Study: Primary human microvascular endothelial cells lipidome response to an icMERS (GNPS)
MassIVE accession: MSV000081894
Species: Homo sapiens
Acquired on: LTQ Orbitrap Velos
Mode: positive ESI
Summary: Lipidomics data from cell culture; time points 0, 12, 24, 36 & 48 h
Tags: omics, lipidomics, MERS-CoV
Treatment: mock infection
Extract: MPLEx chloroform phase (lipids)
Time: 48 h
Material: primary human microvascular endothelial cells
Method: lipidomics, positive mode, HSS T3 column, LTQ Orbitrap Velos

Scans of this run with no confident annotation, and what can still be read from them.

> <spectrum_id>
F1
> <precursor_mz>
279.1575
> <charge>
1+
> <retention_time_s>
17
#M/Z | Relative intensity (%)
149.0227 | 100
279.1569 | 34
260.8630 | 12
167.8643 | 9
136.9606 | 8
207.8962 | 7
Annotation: No confident match or formula.

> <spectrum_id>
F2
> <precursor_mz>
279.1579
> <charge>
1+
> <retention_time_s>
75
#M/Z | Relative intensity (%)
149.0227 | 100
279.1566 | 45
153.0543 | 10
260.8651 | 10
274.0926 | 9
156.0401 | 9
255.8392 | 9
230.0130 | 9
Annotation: Fragments with one fitting formula: 153.0543 C8H9O3+.

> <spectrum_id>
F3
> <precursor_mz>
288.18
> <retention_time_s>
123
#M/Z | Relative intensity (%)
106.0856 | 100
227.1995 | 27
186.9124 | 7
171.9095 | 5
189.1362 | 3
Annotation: Fragments with one fitting formula: 106.0856 C4H12NO2+.

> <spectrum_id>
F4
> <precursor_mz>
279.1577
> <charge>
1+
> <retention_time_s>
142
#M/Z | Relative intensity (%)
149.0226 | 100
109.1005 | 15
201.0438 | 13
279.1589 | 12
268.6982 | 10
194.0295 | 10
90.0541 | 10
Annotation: Fragments with one fitting formula: 109.1005 C8H13+, 90.0541 C3H8NO2+.

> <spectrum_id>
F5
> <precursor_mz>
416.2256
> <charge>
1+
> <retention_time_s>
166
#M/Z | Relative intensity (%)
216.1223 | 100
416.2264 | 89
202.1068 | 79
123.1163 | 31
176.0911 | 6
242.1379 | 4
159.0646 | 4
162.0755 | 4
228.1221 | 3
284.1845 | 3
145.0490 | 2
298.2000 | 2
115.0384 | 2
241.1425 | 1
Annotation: Fragments with one fitting formula: 123.1163 C9H15+.

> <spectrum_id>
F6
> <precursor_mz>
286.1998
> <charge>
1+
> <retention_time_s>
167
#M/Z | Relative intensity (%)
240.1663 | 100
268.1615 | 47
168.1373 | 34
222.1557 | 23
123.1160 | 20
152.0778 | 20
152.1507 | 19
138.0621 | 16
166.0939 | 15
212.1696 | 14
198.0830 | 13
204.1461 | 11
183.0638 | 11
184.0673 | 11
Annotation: Fragments with one fitting formula: 123.1160 C9H15+.

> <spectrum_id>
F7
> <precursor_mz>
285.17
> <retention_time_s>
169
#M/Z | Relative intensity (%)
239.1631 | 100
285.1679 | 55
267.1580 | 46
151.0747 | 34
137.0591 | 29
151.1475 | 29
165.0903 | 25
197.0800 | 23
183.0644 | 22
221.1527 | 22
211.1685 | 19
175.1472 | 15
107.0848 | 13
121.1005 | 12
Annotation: Fragments with one fitting formula: 151.1475 C11H19+, 121.1005 C9H13+, 107.0848 C8H11+.

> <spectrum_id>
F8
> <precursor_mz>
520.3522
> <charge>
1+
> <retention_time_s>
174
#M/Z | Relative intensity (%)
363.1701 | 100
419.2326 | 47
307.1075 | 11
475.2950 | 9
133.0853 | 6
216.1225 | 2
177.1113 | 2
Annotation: No annotation.

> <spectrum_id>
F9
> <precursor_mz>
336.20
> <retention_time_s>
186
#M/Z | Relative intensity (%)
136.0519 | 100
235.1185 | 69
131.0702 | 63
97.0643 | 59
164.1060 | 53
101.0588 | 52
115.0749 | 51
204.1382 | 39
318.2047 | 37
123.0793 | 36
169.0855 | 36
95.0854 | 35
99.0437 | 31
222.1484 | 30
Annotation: Fragments with one fitting formula: 131.0702 C6H11O3+, 95.0854 C7H11+.

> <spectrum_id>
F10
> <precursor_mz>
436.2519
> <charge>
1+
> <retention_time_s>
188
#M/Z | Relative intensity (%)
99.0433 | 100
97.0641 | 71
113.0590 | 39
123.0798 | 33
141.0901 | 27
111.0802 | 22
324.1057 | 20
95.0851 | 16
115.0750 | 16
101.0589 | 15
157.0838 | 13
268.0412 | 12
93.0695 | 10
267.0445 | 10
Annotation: Fragments with one fitting formula: 111.0802 C7H11O+, 95.0851 C7H11+, 93.0695 C7H9+.

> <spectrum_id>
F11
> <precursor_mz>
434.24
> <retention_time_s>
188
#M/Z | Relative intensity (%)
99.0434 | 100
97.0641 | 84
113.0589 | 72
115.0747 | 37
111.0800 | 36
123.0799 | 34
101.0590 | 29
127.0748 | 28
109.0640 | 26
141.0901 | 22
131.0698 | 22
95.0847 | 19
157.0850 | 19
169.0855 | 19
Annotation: Fragments with one fitting formula: 95.0847 C7H11+.

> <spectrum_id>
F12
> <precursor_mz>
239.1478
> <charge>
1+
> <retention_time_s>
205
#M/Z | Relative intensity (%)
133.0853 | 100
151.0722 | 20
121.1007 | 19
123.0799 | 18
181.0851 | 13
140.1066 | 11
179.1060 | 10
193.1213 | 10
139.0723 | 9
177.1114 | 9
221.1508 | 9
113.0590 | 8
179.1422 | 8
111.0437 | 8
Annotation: Fragments with one fitting formula: 140.1066 C8H14NO+, 121.1007 C9H13+.

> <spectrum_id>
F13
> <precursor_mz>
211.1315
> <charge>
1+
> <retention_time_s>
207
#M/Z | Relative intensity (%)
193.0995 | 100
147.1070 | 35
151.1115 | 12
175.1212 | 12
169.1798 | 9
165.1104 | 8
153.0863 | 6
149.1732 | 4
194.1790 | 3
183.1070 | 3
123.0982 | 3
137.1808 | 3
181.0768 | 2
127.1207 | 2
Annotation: Fragments with one fitting formula: 151.1115 C10H15O+.

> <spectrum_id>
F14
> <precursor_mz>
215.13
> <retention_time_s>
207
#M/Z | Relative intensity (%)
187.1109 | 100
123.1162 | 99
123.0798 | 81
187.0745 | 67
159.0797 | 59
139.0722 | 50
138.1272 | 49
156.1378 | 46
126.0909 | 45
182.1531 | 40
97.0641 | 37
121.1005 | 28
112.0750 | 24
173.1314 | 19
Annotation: Fragments with one fitting formula: 173.1314 C13H17+, 138.1272 C9H16N+, 123.1162 C9H15+, 121.1005 C9H13+.

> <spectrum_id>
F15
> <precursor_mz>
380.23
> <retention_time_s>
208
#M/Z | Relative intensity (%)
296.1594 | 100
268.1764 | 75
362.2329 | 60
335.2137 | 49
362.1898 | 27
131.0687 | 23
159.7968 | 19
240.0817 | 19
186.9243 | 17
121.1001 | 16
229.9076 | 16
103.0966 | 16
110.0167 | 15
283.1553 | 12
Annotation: Fragments with one fitting formula: 121.1001 C9H13+, 103.0966 C3H11N4+.

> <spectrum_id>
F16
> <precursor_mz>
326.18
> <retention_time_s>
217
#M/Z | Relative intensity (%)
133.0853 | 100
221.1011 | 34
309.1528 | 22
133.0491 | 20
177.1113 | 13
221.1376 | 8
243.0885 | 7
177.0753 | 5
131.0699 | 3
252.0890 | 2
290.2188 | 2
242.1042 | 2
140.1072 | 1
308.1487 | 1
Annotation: Unassigned.

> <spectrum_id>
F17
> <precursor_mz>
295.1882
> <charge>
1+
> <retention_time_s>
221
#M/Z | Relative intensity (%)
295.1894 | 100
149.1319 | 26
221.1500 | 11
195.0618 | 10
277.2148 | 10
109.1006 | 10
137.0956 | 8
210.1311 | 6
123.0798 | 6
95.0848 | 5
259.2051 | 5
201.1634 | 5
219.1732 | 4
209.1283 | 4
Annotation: Fragments with one fitting formula: 149.1319 C11H17+, 137.0956 C9H13O+, 109.1006 C8H13+, 95.0848 C7H11+.

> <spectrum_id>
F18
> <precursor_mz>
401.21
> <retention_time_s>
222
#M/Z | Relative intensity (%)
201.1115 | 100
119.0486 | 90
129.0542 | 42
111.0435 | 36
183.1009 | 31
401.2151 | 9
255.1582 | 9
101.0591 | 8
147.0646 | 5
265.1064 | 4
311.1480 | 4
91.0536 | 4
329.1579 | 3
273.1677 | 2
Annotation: The ion at 201.1115 would be the monomer if this is a proton-bound dimer.

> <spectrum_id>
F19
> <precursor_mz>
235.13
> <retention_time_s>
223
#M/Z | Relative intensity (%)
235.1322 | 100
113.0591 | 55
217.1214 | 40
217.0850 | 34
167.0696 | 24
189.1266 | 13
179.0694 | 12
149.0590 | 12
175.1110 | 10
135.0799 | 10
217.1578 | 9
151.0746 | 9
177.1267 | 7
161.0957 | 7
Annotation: No annotation.

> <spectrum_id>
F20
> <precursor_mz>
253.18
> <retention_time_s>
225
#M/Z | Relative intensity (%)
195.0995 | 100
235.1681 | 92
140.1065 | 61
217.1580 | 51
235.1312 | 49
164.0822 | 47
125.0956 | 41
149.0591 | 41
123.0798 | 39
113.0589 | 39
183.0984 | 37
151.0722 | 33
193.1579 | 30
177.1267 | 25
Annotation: Unknown.

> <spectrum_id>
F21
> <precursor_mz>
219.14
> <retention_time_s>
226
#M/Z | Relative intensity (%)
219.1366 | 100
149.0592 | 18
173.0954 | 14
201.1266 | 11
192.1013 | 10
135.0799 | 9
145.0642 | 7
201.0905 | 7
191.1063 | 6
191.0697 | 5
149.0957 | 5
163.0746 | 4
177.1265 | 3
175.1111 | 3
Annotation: No annotation.

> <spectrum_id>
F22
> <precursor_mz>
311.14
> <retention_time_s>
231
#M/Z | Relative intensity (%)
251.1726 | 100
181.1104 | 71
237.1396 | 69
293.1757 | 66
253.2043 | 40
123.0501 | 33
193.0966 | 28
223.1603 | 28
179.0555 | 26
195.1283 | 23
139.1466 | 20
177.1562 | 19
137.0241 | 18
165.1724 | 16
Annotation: Fragments with one fitting formula: 139.1466 C10H19+.

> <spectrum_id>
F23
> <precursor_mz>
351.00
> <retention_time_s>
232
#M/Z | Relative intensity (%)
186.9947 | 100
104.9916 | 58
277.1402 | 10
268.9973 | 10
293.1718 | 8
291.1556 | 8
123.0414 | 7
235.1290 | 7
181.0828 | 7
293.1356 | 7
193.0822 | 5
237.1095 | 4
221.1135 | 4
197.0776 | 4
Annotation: Probably not a sample metabolite as such: salt cluster ion, C8H12O8Na5+.

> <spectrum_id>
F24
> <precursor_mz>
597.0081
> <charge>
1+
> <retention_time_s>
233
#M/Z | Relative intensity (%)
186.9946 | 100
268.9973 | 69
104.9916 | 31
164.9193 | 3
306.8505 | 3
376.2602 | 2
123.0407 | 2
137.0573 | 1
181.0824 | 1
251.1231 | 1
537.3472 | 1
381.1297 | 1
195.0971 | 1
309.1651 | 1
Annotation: Probably not a sample metabolite as such: salt cluster ion, C14H21O14Na8+.

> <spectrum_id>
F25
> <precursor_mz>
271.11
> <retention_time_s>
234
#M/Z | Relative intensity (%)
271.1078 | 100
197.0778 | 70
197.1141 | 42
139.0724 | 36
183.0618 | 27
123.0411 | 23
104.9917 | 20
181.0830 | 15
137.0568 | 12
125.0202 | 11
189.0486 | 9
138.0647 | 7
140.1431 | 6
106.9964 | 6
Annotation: Fragments with one fitting formula: 140.1431 C9H18N+.

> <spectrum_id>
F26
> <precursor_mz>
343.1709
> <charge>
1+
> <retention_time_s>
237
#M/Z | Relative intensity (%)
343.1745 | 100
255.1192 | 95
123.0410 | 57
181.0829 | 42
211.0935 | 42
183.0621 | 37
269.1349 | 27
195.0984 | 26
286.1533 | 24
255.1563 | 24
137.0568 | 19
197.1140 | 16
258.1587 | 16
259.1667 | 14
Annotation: No confident match or formula.

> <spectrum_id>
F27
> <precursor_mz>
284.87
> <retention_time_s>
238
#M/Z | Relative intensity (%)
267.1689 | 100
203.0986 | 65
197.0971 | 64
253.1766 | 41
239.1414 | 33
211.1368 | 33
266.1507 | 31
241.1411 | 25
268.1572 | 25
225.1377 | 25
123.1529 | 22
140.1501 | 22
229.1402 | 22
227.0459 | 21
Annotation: Likely inorganic or metal-containing ion. A better scan would help confirm this.

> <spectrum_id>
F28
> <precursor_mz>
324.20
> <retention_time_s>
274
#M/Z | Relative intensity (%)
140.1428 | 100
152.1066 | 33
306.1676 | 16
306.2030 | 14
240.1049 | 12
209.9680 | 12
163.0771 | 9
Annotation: Fragments with one fitting formula: 152.1066 C9H14NO+, 140.1428 C9H18N+.

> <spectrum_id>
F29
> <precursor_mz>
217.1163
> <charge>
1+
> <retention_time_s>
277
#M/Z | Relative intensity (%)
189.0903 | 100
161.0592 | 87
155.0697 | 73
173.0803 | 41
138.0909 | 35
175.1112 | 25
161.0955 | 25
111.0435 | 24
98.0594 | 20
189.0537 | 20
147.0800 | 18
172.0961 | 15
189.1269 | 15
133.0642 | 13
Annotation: Fragments with one fitting formula: 138.0909 C8H12NO+.
